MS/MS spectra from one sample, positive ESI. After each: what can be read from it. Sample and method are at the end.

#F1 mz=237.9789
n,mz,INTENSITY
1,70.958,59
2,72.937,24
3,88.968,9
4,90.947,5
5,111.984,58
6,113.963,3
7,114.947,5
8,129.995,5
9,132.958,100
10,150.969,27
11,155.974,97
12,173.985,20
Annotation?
Reads as inorganic or metal-containing ion. tR 872 s. Energy setting: 35.

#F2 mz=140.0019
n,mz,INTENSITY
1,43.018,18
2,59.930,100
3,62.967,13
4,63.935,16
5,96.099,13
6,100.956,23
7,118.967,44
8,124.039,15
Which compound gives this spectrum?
Reads as inorganic or metal-containing ion. tR 875 s. Energy setting: 35.

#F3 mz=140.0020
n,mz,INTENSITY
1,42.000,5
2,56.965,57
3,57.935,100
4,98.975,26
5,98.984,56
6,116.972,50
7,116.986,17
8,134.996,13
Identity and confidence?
Reads as inorganic or metal-containing ion. tR 874 s. Energy setting: 35.

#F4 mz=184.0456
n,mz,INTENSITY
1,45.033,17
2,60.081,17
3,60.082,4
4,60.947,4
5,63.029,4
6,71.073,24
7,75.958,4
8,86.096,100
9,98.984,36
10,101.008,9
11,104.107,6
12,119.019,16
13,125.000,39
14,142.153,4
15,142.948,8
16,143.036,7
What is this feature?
Unknown. tR 873 s. Energy setting: 35.

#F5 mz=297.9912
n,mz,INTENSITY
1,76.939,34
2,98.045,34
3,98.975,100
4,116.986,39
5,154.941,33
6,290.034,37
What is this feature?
Reads as inorganic or metal-containing ion. tR 872 s. Energy setting: 35.

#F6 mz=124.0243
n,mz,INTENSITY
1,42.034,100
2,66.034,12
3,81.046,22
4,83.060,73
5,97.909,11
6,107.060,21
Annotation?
No confident match or formula. tR 875 s. Energy setting: 35.

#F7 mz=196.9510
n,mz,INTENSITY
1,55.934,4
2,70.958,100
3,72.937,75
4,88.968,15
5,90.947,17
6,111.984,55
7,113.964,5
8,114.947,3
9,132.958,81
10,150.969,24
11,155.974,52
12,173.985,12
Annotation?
Reads as inorganic or metal-containing ion. The spectrum may be mixed. tR 873 s. Energy setting: 35.

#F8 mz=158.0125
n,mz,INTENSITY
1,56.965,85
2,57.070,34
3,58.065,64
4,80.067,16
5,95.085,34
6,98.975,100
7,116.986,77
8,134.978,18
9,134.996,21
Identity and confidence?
Reads as inorganic or metal-containing ion. tR 872 s. Energy setting: 35.

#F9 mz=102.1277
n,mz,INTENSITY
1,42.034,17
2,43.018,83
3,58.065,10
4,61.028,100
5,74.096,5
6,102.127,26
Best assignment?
Ion formula C6H16N+; adduct and structure open. Some main peaks are unassigned, so the spectrum may be mixed. tR 873 s. Energy setting: 35.

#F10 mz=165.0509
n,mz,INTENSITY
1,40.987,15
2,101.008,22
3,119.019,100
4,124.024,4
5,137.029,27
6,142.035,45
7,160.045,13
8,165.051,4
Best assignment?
Reads as magnesium adduct ion (MgC6H9N2O2+). tR 874 s. Energy setting: 35.

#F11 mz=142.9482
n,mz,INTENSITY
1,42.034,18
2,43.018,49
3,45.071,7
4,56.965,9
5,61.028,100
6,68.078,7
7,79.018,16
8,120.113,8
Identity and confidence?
No confident match or formula. tR 874 s. Energy setting: 35.

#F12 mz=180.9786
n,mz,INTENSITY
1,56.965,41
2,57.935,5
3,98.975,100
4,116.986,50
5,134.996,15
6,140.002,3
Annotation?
Reads as inorganic or metal-containing ion. The spectrum may be mixed. tR 874 s. Energy setting: 35.

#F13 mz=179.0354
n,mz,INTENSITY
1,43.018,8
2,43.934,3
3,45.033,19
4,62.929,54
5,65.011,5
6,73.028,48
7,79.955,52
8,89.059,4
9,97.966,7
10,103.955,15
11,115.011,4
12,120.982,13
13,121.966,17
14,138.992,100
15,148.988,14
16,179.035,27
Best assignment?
Small ions: 73.028 C3H5O2+, 45.033 C2H5O+, 43.018 C2H3O+. tR 874 s. Energy setting: 35.

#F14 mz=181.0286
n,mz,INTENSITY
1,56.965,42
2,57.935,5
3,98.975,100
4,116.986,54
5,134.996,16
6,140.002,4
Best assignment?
Reads as inorganic or metal-containing ion. tR 874 s. Energy setting: 35.

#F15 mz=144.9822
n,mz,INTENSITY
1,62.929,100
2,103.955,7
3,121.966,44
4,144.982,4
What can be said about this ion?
Reads as inorganic or metal-containing ion. tR 872 s. Energy setting: 35.

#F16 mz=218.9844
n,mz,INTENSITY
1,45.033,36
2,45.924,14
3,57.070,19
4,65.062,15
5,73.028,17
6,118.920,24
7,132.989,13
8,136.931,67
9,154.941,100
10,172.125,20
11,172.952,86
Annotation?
Reads as inorganic or metal-containing ion. tR 873 s. Energy setting: 35.

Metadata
Sample origin: Homo sapiens
Acquired on: Thermo Orbitrap Fusion Lumos Tribrid
Study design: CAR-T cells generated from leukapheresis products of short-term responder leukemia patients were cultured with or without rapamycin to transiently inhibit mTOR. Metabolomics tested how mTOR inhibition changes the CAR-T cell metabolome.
Material: CAR-T cells
Health: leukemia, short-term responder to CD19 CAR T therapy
Treatment: untreated control
Method: HILIC positive mode
Sample metadata: outcome: Short term responders
Study: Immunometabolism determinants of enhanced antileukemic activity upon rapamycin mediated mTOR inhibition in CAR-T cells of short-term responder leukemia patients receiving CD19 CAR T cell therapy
